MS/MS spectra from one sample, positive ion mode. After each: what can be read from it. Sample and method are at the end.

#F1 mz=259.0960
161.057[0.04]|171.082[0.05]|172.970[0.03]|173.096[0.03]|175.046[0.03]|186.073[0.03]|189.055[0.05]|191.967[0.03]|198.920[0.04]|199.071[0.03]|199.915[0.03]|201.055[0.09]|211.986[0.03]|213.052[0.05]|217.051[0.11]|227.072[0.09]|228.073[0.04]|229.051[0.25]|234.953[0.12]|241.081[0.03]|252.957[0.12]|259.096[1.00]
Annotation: Ion formula C15H15O4+; adduct and structure open. tR 127 s.

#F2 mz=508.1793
130.065[0.06] (C9H8N+)|158.058[0.10]|167.069[0.05] (C9H11O3+)|177.055[0.15] (C10H9O3+)|184.067[0.06]|188.071[0.19] (C11H10NO2+)|207.070[0.07]|210.092[0.06] (C14H12NO+)|212.073[0.14]|230.905[0.05]|242.083[0.07]|242.117[1.00] (C15H16NO2+)|243.122[0.23]|249.112[0.06] (C14H17O4+)|260.127[0.39] (C15H18NO3+)|277.116[0.06]|281.072[0.11]|348.103[0.09]|370.820[0.06]|429.111[0.07]|505.175[0.08]|508.180[0.96] (C24H30NO11+ precursor)
Annotation: Ion C24H30NO11+, likely [M+H]+ of C24H29NO11; structure open. This scan alone may not settle the call. tR 130 s.

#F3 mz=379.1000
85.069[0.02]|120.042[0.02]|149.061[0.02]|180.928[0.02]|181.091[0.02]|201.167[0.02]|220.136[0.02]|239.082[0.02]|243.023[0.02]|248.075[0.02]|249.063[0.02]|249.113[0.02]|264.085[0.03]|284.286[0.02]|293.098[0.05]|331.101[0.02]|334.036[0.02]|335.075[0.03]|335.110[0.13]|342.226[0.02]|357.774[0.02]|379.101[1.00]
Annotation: Best ion formula, uncertain: C16H20NaO9+. tR 131 s.

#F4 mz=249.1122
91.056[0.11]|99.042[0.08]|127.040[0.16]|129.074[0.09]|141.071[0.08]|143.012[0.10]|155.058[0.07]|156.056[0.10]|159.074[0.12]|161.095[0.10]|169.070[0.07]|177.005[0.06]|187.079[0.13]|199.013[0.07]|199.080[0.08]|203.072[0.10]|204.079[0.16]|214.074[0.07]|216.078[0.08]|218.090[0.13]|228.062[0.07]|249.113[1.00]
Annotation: Best ion formula, uncertain: C14H17O4+. tR 132 s.

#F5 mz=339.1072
81.034[0.05] (C5H5O+)|85.030[0.04]|91.055[0.51] (C7H7+)|109.028[0.13] (C6H5O2+)|127.040[0.54] (C6H7O3+)|128.042[0.05]|131.084[0.06] (C10H11+)|159.000[0.04]|212.052[0.04]|219.018[0.05]|219.068[0.04]|219.105[0.05]|256.069[0.04]|303.090[0.04]|305.102[0.05]|305.218[0.06]|313.071[0.07]|319.088[0.08]|321.100[0.05]|337.053[0.04]|337.105[1.00]|339.110[0.16]
Annotation: Best ion formula, uncertain: C16H19O8+. This scan alone may not settle the call. tR 132 s.

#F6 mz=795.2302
103.040[0.06] (C4H7O3+)|151.045[0.04]|214.025[0.05]|303.087[0.13] (C16H15O6+)|304.092[0.05]|333.058[0.06]|382.814[0.04]|467.096[0.07]|483.109[0.04]|485.107[0.12]|487.121[0.30]|488.132[0.07]|521.095[0.04]|570.130[0.04]|617.695[0.05]|633.174[0.05] (C28H34NaO15+)|634.095[0.07]|635.163[0.05] (C29H31O16+)|751.113[0.05]|792.748[0.04]|793.230[0.32]|795.232[1.00]
Annotation: Best ion formula, uncertain: C34H44NaO20+. tR 132 s.

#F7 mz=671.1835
332.053[0.17]|347.076[1.00] (C17H15O8+)|348.079[0.16]|509.131[0.16] (C23H25O13+)|510.140[0.03]
Annotation: Ion C29H35O18+, likely [M+H]+ of C29H34O18; structure open. Class: Flavonoids. tR 135 s.
Structure candidates for C29H34O18 [M+H]+, most likely first: 8% COc1cc(-c2oc3cc(O)c(OC)c(O)c3c(=O)c2OC2OC(COC3OC(CO)C(O)C(O)C3O)C(O)C(O)C2O)ccc1O | 3% Limocitrin 3-O-sophoroside, COc1cc(-c2oc3c(OC)c(O)cc(O)c3c(=O)c2OC2OC(CO)C(O)C(O)C2OC2OC(CO)C(O)C(O)C2O)ccc1O | 3% COc1cc(-c2oc3c(OC)c(O)cc(O)c3c(=O)c2OC2OC(COC3OC(CO)C(O)C(O)C3O)C(O)C(O)C2O)ccc1O (in silico) | 86% not listed

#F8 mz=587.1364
177.063[0.05]|219.065[0.09] (C12H11O4+)|232.062[0.05]|280.070[0.07]|288.138[0.05]|313.071[0.12]|335.053[0.08]|344.065[0.05]|363.053[0.06]|365.061[0.05] (C18H14NaO7+)|369.033[0.07] (C11H13O14+)|419.078[0.05]|437.083[0.21]|438.075[0.07]|455.097[0.30]|465.113[0.05]|467.095[0.11]|565.163[0.05]|584.124[0.16]|584.629[0.12]|585.142[0.11]|587.136[1.00] (C26H28NaO14+ precursor)
Annotation: Ion C26H28NaO14+, likely [M+Na]+ of C26H28O14; structure open. tR 137 s.
Structure candidates for C26H28O14 [M+Na]+, most likely first: 6% O=c1cc(-c2ccc(O)cc2)oc2c(C3OC(CO)C(O)C(O)C3OC3OCC(O)C(O)C3O)c(O)cc(O)c12 | 4% O=c1cc(-c2ccc(O)cc2)oc2c(C3OC(CO)C(O)C(O)C3OC3OC(CO)C(O)C3O)c(O)cc(O)c12 | 90% not listed

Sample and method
Sample origin: Citrus sinensis
Mass spectrometer: maXis 4G
Preparation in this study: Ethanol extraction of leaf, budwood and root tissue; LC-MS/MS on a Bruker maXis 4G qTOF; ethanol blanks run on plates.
Sample metadata: health: Sick; strain: Parson Brown scion; disease rating: 3.5; material: Budwood; genotype: rootstock Sour Orange; extract: ethanol; setting: orchard grove
Title: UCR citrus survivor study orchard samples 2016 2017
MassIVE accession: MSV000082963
